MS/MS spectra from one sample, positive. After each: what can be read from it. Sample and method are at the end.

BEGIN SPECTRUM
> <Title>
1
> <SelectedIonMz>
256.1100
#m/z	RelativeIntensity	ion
55.055	16	C4H7+
57.071	100	C4H9+ (C9H10ClNO2 lost)
69.070	22	C5H9+ (C8H10ClNO2 lost)
70.074	18
70.078	43
71.086	44	C5H11+ (C8H8ClNO2 lost)
81.070	19	C6H9+ (C7H10ClNO2 lost)
85.102	16	C6H13+ (C7H6ClNO2 lost)
88.076	25	C4H10NO+ (C9H9ClO lost)
95.086	24	C7H11+ (C6H8ClNO2 lost)
109.101	22	C8H13+ (C5H6ClNO2 lost)
211.144	18
214.040	18
228.995	15
END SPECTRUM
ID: [M+H]+ of C13H18ClNO2; a weak lead is Radafaxine, CC1NC(C)(C)COC1(O)c1cccc(Cl)c1 or something close to it. The call may need more than this one scan. RT 6.9 min.
Candidates for C13H18ClNO2 [M+H]+, with the chance of each: Radafaxine, CC1NC(C)(C)COC1(O)c1cccc(Cl)c1 0.23 | hydroxybupropion, CC(NC(C)(C)CO)C(=O)c1cccc(Cl)c1 0.04 | 2-(4-chlorophenyl)-3,5,5-trimethylmorpholin-2-ol, CC1NC(C)(C)COC1(O)c1ccc(Cl)cc1 0.04 | something else 0.69

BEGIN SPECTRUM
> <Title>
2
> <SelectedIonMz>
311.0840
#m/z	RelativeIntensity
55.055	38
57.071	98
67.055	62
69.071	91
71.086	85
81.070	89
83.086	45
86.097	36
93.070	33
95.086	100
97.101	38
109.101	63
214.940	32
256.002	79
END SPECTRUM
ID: Small ions: 109.101 C8H13+, 97.101 C7H13+, 95.086 C7H11+, 93.070 C7H9+, 86.097 C5H12N+, 83.086 C6H11+, 81.070 C6H9+, 71.086 C5H11+, 69.071 C5H9+, 67.055 C5H7+, 57.071 C4H9+, 55.055 C4H7+. RT 7.0 min.

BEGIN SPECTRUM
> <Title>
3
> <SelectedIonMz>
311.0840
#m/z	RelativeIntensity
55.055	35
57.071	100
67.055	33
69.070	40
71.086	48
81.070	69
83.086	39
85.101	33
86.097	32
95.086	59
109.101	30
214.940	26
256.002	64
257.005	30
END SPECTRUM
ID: Small ions: 109.101 C8H13+, 95.086 C7H11+, 86.097 C5H12N+, 85.101 C6H13+, 83.086 C6H11+, 81.070 C6H9+, 71.086 C5H11+, 69.070 C5H9+, 67.055 C5H7+, 57.071 C4H9+, 55.055 C4H7+. RT 7.0 min.

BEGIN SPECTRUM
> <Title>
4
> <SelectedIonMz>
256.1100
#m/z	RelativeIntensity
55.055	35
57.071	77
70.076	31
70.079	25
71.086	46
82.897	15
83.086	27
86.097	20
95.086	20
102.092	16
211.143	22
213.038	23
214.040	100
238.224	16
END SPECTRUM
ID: Tentative composition C13H19ClNO2+. The call may need more than this one scan. RT 7.0 min.

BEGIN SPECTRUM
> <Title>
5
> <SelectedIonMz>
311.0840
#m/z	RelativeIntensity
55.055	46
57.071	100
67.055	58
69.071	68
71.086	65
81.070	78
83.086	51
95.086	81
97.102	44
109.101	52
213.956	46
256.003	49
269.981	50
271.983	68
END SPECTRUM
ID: Small ions: 109.101 C8H13+, 97.102 C7H13+, 95.086 C7H11+, 83.086 C6H11+, 81.070 C6H9+, 71.086 C5H11+, 69.071 C5H9+, 67.055 C5H7+, 57.071 C4H9+, 55.055 C4H7+. RT 6.9 min.

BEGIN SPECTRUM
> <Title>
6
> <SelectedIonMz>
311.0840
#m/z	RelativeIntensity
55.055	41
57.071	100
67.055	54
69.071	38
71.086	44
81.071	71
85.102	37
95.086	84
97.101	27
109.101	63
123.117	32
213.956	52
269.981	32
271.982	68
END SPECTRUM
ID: Small ions: 109.101 C8H13+, 97.101 C7H13+, 95.086 C7H11+, 85.102 C6H13+, 81.071 C6H9+, 71.086 C5H11+, 69.071 C5H9+, 67.055 C5H7+, 57.071 C4H9+, 55.055 C4H7+. Candidate ion formulas, none certain: C19H16ClO2+ (score 0.35, explains 73%); C18H16O3P+ (score 0.26, explains 73%). RT 6.9 min.

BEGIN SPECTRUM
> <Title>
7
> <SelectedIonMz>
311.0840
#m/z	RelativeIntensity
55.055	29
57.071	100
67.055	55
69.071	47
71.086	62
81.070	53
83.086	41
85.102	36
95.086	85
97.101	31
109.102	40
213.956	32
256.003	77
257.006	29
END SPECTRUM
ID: Small ions: 109.102 C8H13+, 97.101 C7H13+, 95.086 C7H11+, 85.102 C6H13+, 83.086 C6H11+, 81.070 C6H9+, 71.086 C5H11+, 69.071 C5H9+, 67.055 C5H7+, 57.071 C4H9+, 55.055 C4H7+. RT 7.0 min.

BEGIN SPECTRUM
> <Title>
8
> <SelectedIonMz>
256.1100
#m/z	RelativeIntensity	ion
55.055	47	C4H7+
57.071	100	C4H9+ (C9H10ClNO2 lost)
60.045	40	C2H6NO+ (C11H13ClO lost)
69.071	57	C5H9+ (C8H10ClNO2 lost)
70.077	92
71.086	55	C5H11+ (C8H8ClNO2 lost)
81.070	40	C6H9+ (C7H10ClNO2 lost)
83.086	29	C6H11+ (C7H8ClNO2 lost)
86.097	29	C5H12N+ (C8H7ClO2 lost)
88.076	37	C4H10NO+ (C9H9ClO lost)
95.086	40	C7H11+ (C6H8ClNO2 lost)
96.089	36
211.144	49
214.041	28
END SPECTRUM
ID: Tentative composition C13H19ClNO2+. The call may need more than this one scan. RT 7.0 min.
Candidates for C13H18ClNO2 [M+H]+, with the chance of each: Radafaxine, CC1NC(C)(C)COC1(O)c1cccc(Cl)c1 0.43 | hydroxybupropion, CC(NC(C)(C)CO)C(=O)c1cccc(Cl)c1 0.09 | 2-(4-chlorophenyl)-3,5,5-trimethylmorpholin-2-ol, CC1NC(C)(C)COC1(O)c1ccc(Cl)cc1 0.06 | something else 0.42

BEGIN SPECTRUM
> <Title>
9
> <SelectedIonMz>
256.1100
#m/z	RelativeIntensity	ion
55.055	75	C4H7+
57.071	100	C4H9+ (C9H10ClNO2 lost)
60.045	44	C2H6NO+ (C11H13ClO lost)
70.075	76
70.079	77
71.086	59	C5H11+ (C8H8ClNO2 lost)
81.070	60	C6H9+ (C7H10ClNO2 lost)
88.076	54	C4H10NO+ (C9H9ClO lost)
95.086	52	C7H11+ (C6H8ClNO2 lost)
110.856	29
116.005	39
211.144	46
END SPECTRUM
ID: Tentative composition C13H19ClNO2+. The call may need more than this one scan. RT 7.1 min.
Candidates for C13H18ClNO2 [M+H]+, with the chance of each: Radafaxine, CC1NC(C)(C)COC1(O)c1cccc(Cl)c1 0.39 | hydroxybupropion, CC(NC(C)(C)CO)C(=O)c1cccc(Cl)c1 0.08 | 2-(4-chlorophenyl)-3,5,5-trimethylmorpholin-2-ol, CC1NC(C)(C)COC1(O)c1ccc(Cl)cc1 0.05 | something else 0.48

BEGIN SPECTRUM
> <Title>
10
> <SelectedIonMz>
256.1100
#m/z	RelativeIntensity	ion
55.055	33	C4H7+
57.071	96	C4H9+ (C9H10ClNO2 lost)
69.070	34	C5H9+ (C8H10ClNO2 lost)
70.075	36
70.079	41
71.086	39	C5H11+ (C8H8ClNO2 lost)
81.071	23	C6H9+ (C7H10ClNO2 lost)
83.086	25	C6H11+ (C7H8ClNO2 lost)
95.086	32	C7H11+ (C6H8ClNO2 lost)
97.065	24	C6H9O+ (C7H10ClNO lost)
143.081	24
211.144	29
214.040	100
216.945	22
END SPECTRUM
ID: Tentative composition C13H19ClNO2+. The call may need more than this one scan. RT 7.0 min.

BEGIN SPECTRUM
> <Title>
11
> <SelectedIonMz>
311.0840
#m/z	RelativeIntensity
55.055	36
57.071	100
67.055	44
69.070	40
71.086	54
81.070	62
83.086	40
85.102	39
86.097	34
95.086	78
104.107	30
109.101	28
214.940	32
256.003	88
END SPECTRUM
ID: Small ions: 109.101 C8H13+, 104.107 C5H14NO+, 95.086 C7H11+, 86.097 C5H12N+, 85.102 C6H13+, 83.086 C6H11+, 81.070 C6H9+, 71.086 C5H11+, 69.070 C5H9+, 67.055 C5H7+, 57.071 C4H9+, 55.055 C4H7+. RT 7.0 min.

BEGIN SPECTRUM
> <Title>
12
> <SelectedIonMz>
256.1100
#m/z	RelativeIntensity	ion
55.055	42	C4H7+
57.071	86	C4H9+ (C9H10ClNO2 lost)
69.071	28	C5H9+ (C8H10ClNO2 lost)
70.074	33
70.078	100
71.086	46	C5H11+ (C8H8ClNO2 lost)
85.102	35	C6H13+ (C7H6ClNO2 lost)
88.076	70	C4H10NO+ (C9H9ClO lost)
102.092	38	C5H12NO+ (C8H7ClO lost)
173.218	26
211.144	37
214.040	43
234.080	27
238.225	45
END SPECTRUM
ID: Tentative composition C13H19ClNO2+. The call may need more than this one scan. RT 7.0 min.
Candidates for C13H18ClNO2 [M+H]+, with the chance of each: Radafaxine, CC1NC(C)(C)COC1(O)c1cccc(Cl)c1 0.06 | hydroxybupropion, CC(NC(C)(C)CO)C(=O)c1cccc(Cl)c1 0.04 | something else 0.90

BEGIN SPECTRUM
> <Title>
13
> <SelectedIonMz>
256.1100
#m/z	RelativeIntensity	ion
55.055	19	C4H7+
57.071	100	C4H9+ (C9H10ClNO2 lost)
67.055	18	C5H7+ (C8H12ClNO2 lost)
69.071	34	C5H9+ (C8H10ClNO2 lost)
70.074	28
70.078	37
71.086	49	C5H11+ (C8H8ClNO2 lost)
81.071	22	C6H9+ (C7H10ClNO2 lost)
88.076	15	C4H10NO+ (C9H9ClO lost)
88.089	15
95.086	35	C7H11+ (C6H8ClNO2 lost)
211.144	20
215.993	16
END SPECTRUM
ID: Tentative composition C13H19ClNO2+. The call may need more than this one scan. RT 6.9 min.
Candidates for C13H18ClNO2 [M+H]+, with the chance of each: Radafaxine, CC1NC(C)(C)COC1(O)c1cccc(Cl)c1 0.06 | hydroxybupropion, CC(NC(C)(C)CO)C(=O)c1cccc(Cl)c1 0.04 | something else 0.90

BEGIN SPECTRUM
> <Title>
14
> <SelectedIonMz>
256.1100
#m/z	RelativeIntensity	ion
55.055	37	C4H7+
57.071	89	C4H9+ (C9H10ClNO2 lost)
69.071	28	C5H9+ (C8H10ClNO2 lost)
70.074	25
70.078	70
71.086	38	C5H11+ (C8H8ClNO2 lost)
81.070	20	C6H9+ (C7H10ClNO2 lost)
85.102	27	C6H13+ (C7H6ClNO2 lost)
88.076	49	C4H10NO+ (C9H9ClO lost)
95.086	29	C7H11+ (C6H8ClNO2 lost)
102.092	33	C5H12NO+ (C8H7ClO lost)
211.143	36
213.037	24
214.040	100
END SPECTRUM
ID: Tentative composition C13H19ClNO2+. The call may need more than this one scan. RT 7.0 min.
Candidates for C13H18ClNO2 [M+H]+, with the chance of each: Radafaxine, CC1NC(C)(C)COC1(O)c1cccc(Cl)c1 0.06 | hydroxybupropion, CC(NC(C)(C)CO)C(=O)c1cccc(Cl)c1 0.04 | something else 0.90

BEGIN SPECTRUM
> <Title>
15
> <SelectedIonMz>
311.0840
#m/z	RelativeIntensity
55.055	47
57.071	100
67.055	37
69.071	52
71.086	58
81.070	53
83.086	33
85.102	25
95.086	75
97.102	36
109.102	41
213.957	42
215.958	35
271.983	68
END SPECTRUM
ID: Small ions: 109.102 C8H13+, 97.102 C7H13+, 95.086 C7H11+, 85.102 C6H13+, 83.086 C6H11+, 81.070 C6H9+, 71.086 C5H11+, 69.071 C5H9+, 67.055 C5H7+, 57.071 C4H9+, 55.055 C4H7+. RT 6.9 min.

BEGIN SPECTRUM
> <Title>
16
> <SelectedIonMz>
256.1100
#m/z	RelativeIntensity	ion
55.055	25	C4H7+
57.071	100	C4H9+ (C9H10ClNO2 lost)
67.055	14	C5H7+ (C8H12ClNO2 lost)
69.071	27	C5H9+ (C8H10ClNO2 lost)
70.075	23
70.079	29
71.086	59	C5H11+ (C8H8ClNO2 lost)
85.101	17	C6H13+ (C7H6ClNO2 lost)
86.097	16	C5H12N+ (C8H7ClO2 lost)
88.076	14	C4H10NO+ (C9H9ClO lost)
95.086	17	C7H11+ (C6H8ClNO2 lost)
97.102	18	C7H13+ (C6H6ClNO2 lost)
109.101	14	C8H13+ (C5H6ClNO2 lost)
211.143	15
END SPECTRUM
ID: [M+H]+ of C13H18ClNO2; a weak lead is Radafaxine, CC1NC(C)(C)COC1(O)c1cccc(Cl)c1 or something close to it. The call may need more than this one scan. RT 6.9 min.
Candidates for C13H18ClNO2 [M+H]+, with the chance of each: Radafaxine, CC1NC(C)(C)COC1(O)c1cccc(Cl)c1 0.23 | hydroxybupropion, CC(NC(C)(C)CO)C(=O)c1cccc(Cl)c1 0.04 | 2-(4-chlorophenyl)-3,5,5-trimethylmorpholin-2-ol, CC1NC(C)(C)COC1(O)c1ccc(Cl)cc1 0.04 | something else 0.69

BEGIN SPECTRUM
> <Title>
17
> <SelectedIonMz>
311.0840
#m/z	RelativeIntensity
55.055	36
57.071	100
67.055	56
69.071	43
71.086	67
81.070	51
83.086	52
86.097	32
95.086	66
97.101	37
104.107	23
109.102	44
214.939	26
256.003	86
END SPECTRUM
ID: Small ions: 109.102 C8H13+, 104.107 C5H14NO+, 97.101 C7H13+, 95.086 C7H11+, 86.097 C5H12N+, 83.086 C6H11+, 81.070 C6H9+, 71.086 C5H11+, 69.071 C5H9+, 67.055 C5H7+, 57.071 C4H9+, 55.055 C4H7+. RT 7.0 min.

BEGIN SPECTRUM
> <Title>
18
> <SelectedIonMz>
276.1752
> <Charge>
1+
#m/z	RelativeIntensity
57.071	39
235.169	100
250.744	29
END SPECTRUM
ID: The ion is C20H22N+. This scan alone may not settle the call. RT 7.0 min.

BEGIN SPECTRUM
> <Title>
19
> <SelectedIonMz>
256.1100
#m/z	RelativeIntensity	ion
55.055	21	C4H7+
57.071	100	C4H9+ (C9H10ClNO2 lost)
69.070	38	C5H9+ (C8H10ClNO2 lost)
70.077	62
71.086	38	C5H11+ (C8H8ClNO2 lost)
79.055	18	C6H7+ (C7H12ClNO2 lost)
81.070	28	C6H9+ (C7H10ClNO2 lost)
83.086	20	C6H11+ (C7H8ClNO2 lost)
95.086	39	C7H11+ (C6H8ClNO2 lost)
99.064	18
124.126	17
211.143	29
214.040	59
END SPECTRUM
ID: Tentative composition C13H19ClNO2+. The call may need more than this one scan. RT 6.9 min.

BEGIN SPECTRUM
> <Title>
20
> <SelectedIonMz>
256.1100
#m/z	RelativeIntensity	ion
55.055	38	C4H7+
57.071	78	C4H9+ (C9H10ClNO2 lost)
67.055	37	C5H7+ (C8H12ClNO2 lost)
70.076	39
71.086	47	C5H11+ (C8H8ClNO2 lost)
81.070	40	C6H9+ (C7H10ClNO2 lost)
88.076	40	C4H10NO+ (C9H9ClO lost)
114.958	24	C4ClO2+ (C9H19N lost)
121.102	30	C9H13+ (C4H6ClNO2 lost)
211.144	35
214.039	100
237.980	22
END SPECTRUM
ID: Tentative composition C13H19ClNO2+. The call may need more than this one scan. RT 7.0 min.
Candidates for C13H18ClNO2 [M+H]+, with the chance of each: Radafaxine, CC1NC(C)(C)COC1(O)c1cccc(Cl)c1 0.39 | hydroxybupropion, CC(NC(C)(C)CO)C(=O)c1cccc(Cl)c1 0.08 | 2-(4-chlorophenyl)-3,5,5-trimethylmorpholin-2-ol, CC1NC(C)(C)COC1(O)c1ccc(Cl)cc1 0.05 | something else 0.48

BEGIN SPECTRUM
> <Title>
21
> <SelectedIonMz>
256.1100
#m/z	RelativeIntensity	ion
57.071	100	C4H9+ (C9H10ClNO2 lost)
67.055	44	C5H7+ (C8H12ClNO2 lost)
69.071	46	C5H9+ (C8H10ClNO2 lost)
70.076	48
70.080	54
81.070	35	C6H9+ (C7H10ClNO2 lost)
83.086	43	C6H11+ (C7H8ClNO2 lost)
85.102	31	C6H13+ (C7H6ClNO2 lost)
88.076	66	C4H10NO+ (C9H9ClO lost)
95.086	49	C7H11+ (C6H8ClNO2 lost)
108.089	32
167.059	34
211.143	63
231.801	30
END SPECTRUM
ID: Tentative composition C13H19ClNO2+. The call may need more than this one scan. RT 7.1 min.
Candidates for C13H18ClNO2 [M+H]+, with the chance of each: Radafaxine, CC1NC(C)(C)COC1(O)c1cccc(Cl)c1 0.39 | hydroxybupropion, CC(NC(C)(C)CO)C(=O)c1cccc(Cl)c1 0.08 | 2-(4-chlorophenyl)-3,5,5-trimethylmorpholin-2-ol, CC1NC(C)(C)COC1(O)c1ccc(Cl)cc1 0.05 | something else 0.48

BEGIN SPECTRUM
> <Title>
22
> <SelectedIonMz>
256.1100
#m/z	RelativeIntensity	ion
52.998	14
55.055	28	C4H7+
57.071	100	C4H9+ (C9H10ClNO2 lost)
67.055	14	C5H7+ (C8H12ClNO2 lost)
69.070	25	C5H9+ (C8H10ClNO2 lost)
70.076	48
71.086	43	C5H11+ (C8H8ClNO2 lost)
81.070	26	C6H9+ (C7H10ClNO2 lost)
83.086	22	C6H11+ (C7H8ClNO2 lost)
88.076	23	C4H10NO+ (C9H9ClO lost)
95.086	25	C7H11+ (C6H8ClNO2 lost)
96.089	18
211.144	30
214.040	29
END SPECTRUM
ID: Tentative composition C13H19ClNO2+. The call may need more than this one scan. RT 6.9 min.
Candidates for C13H18ClNO2 [M+H]+, with the chance of each: Radafaxine, CC1NC(C)(C)COC1(O)c1cccc(Cl)c1 0.39 | hydroxybupropion, CC(NC(C)(C)CO)C(=O)c1cccc(Cl)c1 0.08 | 2-(4-chlorophenyl)-3,5,5-trimethylmorpholin-2-ol, CC1NC(C)(C)COC1(O)c1ccc(Cl)cc1 0.05 | something else 0.48

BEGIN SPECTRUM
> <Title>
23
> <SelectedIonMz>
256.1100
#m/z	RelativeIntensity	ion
57.071	90	C4H9+ (C9H10ClNO2 lost)
70.075	36
70.078	75
71.086	34	C5H11+ (C8H8ClNO2 lost)
74.060	20	C3H8NO+ (C10H11ClO lost)
81.070	25	C6H9+ (C7H10ClNO2 lost)
86.097	21	C5H12N+ (C8H7ClO2 lost)
88.076	33	C4H10NO+ (C9H9ClO lost)
95.086	33	C7H11+ (C6H8ClNO2 lost)
102.092	32	C5H12NO+ (C8H7ClO lost)
193.140	25
203.893	23
214.040	100
END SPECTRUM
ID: Tentative composition C13H19ClNO2+. The call may need more than this one scan. RT 7.0 min.
Candidates for C13H18ClNO2 [M+H]+, with the chance of each: Radafaxine, CC1NC(C)(C)COC1(O)c1cccc(Cl)c1 0.20 | hydroxybupropion, CC(NC(C)(C)CO)C(=O)c1cccc(Cl)c1 0.03 | 2-(4-chlorophenyl)-3,5,5-trimethylmorpholin-2-ol, CC1NC(C)(C)COC1(O)c1ccc(Cl)cc1 0.03 | something else 0.74

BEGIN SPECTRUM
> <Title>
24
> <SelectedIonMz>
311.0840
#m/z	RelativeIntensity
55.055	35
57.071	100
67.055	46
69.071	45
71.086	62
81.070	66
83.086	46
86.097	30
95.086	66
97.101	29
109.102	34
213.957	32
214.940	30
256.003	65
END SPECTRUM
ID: Small ions: 109.102 C8H13+, 97.101 C7H13+, 95.086 C7H11+, 86.097 C5H12N+, 83.086 C6H11+, 81.070 C6H9+, 71.086 C5H11+, 69.071 C5H9+, 67.055 C5H7+, 57.071 C4H9+, 55.055 C4H7+. RT 6.9 min.

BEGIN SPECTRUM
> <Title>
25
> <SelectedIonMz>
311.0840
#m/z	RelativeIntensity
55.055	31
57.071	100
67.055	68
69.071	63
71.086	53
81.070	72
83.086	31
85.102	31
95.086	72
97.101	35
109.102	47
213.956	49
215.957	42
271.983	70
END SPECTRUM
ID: Small ions: 109.102 C8H13+, 97.101 C7H13+, 95.086 C7H11+, 85.102 C6H13+, 83.086 C6H11+, 81.070 C6H9+, 71.086 C5H11+, 69.071 C5H9+, 67.055 C5H7+, 57.071 C4H9+, 55.055 C4H7+. Candidate ion formulas, none certain: C19H16ClO2+ (score 0.36, explains 68%); C18H16O3P+ (score 0.35, explains 68%). RT 6.9 min.

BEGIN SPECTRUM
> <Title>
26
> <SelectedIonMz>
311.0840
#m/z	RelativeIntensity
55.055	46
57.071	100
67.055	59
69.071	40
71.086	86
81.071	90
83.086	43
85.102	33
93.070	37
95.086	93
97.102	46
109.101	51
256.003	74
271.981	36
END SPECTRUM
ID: Small ions: 109.101 C8H13+, 97.102 C7H13+, 95.086 C7H11+, 93.070 C7H9+, 85.102 C6H13+, 83.086 C6H11+, 81.071 C6H9+, 71.086 C5H11+, 69.071 C5H9+, 67.055 C5H7+, 57.071 C4H9+, 55.055 C4H7+. RT 7.0 min.

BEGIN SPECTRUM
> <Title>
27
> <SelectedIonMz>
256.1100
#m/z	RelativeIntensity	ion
55.055	26	C4H7+
57.071	100	C4H9+ (C9H10ClNO2 lost)
67.055	35	C5H7+ (C8H12ClNO2 lost)
69.071	59	C5H9+ (C8H10ClNO2 lost)
70.076	70
70.080	42
71.086	46	C5H11+ (C8H8ClNO2 lost)
81.070	27	C6H9+ (C7H10ClNO2 lost)
83.086	41	C6H11+ (C7H8ClNO2 lost)
88.076	33	C4H10NO+ (C9H9ClO lost)
95.086	39	C7H11+ (C6H8ClNO2 lost)
109.102	28	C8H13+ (C5H6ClNO2 lost)
214.040	30
238.226	28
END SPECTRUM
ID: Tentative composition C13H19ClNO2+. The call may need more than this one scan. RT 7.0 min.
Candidates for C13H18ClNO2 [M+H]+, with the chance of each: Radafaxine, CC1NC(C)(C)COC1(O)c1cccc(Cl)c1 0.39 | hydroxybupropion, CC(NC(C)(C)CO)C(=O)c1cccc(Cl)c1 0.08 | 2-(4-chlorophenyl)-3,5,5-trimethylmorpholin-2-ol, CC1NC(C)(C)COC1(O)c1ccc(Cl)cc1 0.05 | something else 0.48

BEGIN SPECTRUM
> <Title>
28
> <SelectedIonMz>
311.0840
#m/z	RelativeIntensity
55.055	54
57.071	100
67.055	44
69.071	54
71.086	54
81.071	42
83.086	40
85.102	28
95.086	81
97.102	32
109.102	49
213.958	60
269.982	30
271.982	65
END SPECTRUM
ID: Small ions: 109.102 C8H13+, 97.102 C7H13+, 95.086 C7H11+, 85.102 C6H13+, 83.086 C6H11+, 81.071 C6H9+, 71.086 C5H11+, 69.071 C5H9+, 67.055 C5H7+, 57.071 C4H9+, 55.055 C4H7+. RT 6.9 min.

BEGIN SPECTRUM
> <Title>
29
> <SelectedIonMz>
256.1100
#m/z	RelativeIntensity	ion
57.071	100	C4H9+ (C9H10ClNO2 lost)
69.071	21	C5H9+ (C8H10ClNO2 lost)
70.076	44
70.079	26
71.086	51	C5H11+ (C8H8ClNO2 lost)
81.070	31	C6H9+ (C7H10ClNO2 lost)
85.102	38	C6H13+ (C7H6ClNO2 lost)
95.086	21	C7H11+ (C6H8ClNO2 lost)
102.092	18	C5H12NO+ (C8H7ClO lost)
107.000	20
154.013	20
211.143	26
214.040	81
256.111	21	C13H19ClNO2+ precursor
END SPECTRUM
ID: Tentative composition C13H19ClNO2+. The call may need more than this one scan. RT 7.0 min.

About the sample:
Acquired on: Q Exactive Plus
Run type: pooled QC
Project: Swabbing Project Massive Documents data
Tags: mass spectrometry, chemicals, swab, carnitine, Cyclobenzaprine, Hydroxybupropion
